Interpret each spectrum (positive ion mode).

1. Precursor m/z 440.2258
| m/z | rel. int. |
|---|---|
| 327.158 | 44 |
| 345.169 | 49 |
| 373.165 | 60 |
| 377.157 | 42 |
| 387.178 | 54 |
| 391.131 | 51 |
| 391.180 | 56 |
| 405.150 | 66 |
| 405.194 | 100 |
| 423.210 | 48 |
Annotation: No confident match or formula. tR 7.1 min.

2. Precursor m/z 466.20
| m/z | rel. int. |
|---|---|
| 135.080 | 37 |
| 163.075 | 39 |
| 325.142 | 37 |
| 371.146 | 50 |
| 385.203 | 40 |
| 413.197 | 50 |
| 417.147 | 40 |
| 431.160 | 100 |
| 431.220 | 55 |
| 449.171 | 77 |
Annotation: Likely calcium adduct ion: CaC18H38N2O7S+. Estimated probability 0.51. tR 7.0 min.

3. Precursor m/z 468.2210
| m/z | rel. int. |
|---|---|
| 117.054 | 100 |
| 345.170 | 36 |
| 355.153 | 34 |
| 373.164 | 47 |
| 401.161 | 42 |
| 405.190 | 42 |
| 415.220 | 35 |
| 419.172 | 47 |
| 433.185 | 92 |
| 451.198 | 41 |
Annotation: Small ions: 117.054 C5H9O3+. tR 7.0 min.

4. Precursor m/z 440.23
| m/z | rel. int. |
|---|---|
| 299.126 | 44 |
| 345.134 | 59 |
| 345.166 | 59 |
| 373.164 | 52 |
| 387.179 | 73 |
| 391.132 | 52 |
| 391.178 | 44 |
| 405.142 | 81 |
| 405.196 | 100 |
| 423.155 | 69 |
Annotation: No annotation. tR 7.0 min.

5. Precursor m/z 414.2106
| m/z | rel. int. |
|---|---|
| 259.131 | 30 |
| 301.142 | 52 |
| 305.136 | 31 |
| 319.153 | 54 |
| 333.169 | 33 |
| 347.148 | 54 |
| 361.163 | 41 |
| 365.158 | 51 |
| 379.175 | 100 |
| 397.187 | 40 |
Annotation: Not annotated. tR 7.0 min.

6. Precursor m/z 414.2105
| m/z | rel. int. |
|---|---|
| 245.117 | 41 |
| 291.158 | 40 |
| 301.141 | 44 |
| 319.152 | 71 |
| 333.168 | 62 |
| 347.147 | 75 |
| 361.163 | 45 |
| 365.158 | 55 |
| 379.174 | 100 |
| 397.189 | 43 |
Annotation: No confident match or formula. tR 7.3 min.

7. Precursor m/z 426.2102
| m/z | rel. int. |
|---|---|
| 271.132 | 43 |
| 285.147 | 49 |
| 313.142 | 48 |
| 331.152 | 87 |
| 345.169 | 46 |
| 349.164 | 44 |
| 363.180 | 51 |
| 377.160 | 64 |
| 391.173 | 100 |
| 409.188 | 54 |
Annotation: No annotation. tR 7.1 min.

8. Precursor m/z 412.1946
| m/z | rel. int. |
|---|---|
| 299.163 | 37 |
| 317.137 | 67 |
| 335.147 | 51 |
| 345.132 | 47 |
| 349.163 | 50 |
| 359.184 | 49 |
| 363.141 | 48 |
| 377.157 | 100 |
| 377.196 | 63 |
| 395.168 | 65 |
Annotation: Not annotated. tR 7.2 min.

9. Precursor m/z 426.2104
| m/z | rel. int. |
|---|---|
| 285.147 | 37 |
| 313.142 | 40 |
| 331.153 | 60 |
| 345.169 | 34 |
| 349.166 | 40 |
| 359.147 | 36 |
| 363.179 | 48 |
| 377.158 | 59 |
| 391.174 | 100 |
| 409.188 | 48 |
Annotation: Unknown. tR 7.2 min.

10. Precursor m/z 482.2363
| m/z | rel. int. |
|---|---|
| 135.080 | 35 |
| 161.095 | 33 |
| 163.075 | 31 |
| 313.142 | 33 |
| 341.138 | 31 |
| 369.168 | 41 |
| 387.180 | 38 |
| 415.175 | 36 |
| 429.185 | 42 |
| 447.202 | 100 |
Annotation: Small ions: 135.080 C9H11O+. tR 7.3 min.

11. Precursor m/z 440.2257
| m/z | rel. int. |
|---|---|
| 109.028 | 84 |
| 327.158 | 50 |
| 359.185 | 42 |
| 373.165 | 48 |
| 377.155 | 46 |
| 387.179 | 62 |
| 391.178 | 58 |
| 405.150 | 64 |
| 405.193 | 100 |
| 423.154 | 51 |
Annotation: Small ions: 109.028 C6H5O2+. tR 7.3 min.

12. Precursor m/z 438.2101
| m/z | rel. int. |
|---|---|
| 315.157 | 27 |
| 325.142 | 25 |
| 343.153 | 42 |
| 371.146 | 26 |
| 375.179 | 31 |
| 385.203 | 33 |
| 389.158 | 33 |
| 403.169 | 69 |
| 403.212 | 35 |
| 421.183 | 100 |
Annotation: Not annotated. tR 7.4 min.

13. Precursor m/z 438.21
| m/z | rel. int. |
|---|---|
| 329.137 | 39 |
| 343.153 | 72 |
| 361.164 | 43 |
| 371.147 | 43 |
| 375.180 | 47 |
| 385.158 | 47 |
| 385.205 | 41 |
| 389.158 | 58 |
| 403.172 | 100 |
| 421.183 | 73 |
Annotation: No annotation. tR 7.3 min.

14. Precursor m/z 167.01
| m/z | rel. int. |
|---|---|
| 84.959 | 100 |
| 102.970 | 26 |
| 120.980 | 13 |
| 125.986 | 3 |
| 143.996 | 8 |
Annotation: Likely calcium adduct ion: CaC3H8N2O2Na+. Estimated probability 0.86. tR 7.3 min.

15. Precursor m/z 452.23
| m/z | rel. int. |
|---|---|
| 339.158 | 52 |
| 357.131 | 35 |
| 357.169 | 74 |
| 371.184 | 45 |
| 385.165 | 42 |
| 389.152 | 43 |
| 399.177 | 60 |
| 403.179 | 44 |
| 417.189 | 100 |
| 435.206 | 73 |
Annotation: Not annotated. tR 7.2 min.

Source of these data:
Source given for the study: environmental samples
Instrument: Q Exactive
Run details: method: C18 reverse phase, positive mode, Q Exactive; extract: solid phase extraction (PPL), methanol; setting: Amazon rain-forest soil; material: soil dissolved organic matter
Study: Soil DOM
Keywords: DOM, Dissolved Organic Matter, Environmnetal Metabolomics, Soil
